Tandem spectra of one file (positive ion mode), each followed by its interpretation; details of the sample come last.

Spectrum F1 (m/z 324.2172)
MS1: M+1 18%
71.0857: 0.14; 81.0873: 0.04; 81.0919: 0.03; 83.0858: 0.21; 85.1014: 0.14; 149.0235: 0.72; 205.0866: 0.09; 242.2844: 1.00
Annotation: Best ion formula, uncertain: C18H30NO4+. Class: Benzene and substituted derivatives. (p = 0.81). tR 2.3 min. Collision energy 30.
Peak assignments: 71.0857 = C5H11+; 83.0858 = C6H11+; 85.1014 = C6H13+; 149.0235 = C8H5O3+

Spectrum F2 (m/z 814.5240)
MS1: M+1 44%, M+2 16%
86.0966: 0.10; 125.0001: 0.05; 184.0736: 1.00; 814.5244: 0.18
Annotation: Best ion formula, uncertain: C43H77NO11P+. Class: Glycerophospholipids. (p = 0.68). tR 2.3 min. Collision energy 30.
Peak assignments: 86.0966 = C5H12N+; 125.0001 = C2H6O4P+; 184.0736 = C5H15NO4P+; 814.5244 = C43H77NO11P+ precursor

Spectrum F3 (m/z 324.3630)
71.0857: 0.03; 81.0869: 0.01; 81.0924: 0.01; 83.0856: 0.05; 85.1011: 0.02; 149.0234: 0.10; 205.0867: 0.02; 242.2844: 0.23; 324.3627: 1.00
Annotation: Tentatively N-hexadecylcyclohexanamine, CCCCCCCCCCCCCCCCNC1CCCCC1 or a related isomer (C22H45N, [M+H]+). Class: Organonitrogen compounds. (p = 0.61) The spectrum may be mixed. tR 2.3 min. Collision energy 30.
Ranked candidates for C22H45N [M+H]+: N-hexadecylcyclohexanamine, CCCCCCCCCCCCCCCCNC1CCCCC1 (61%); not listed (39%)
Peak assignments: 71.0857 = C5H11+; 83.0856 = C6H11+; 85.1011 = C6H13+; 242.2844 = C16H36N+ loss of C6H10; 324.3627 = C22H46N+ precursor

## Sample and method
Organism: Arabidopsis thaliana
Instrument: Thermo Q Exactive HF hybrid Orbitrap
Material: plant tissue
Method: lipidomics, CSH C18, positive mode
Project: Arabidopsis Nit1 knockout metabolomics
Accession: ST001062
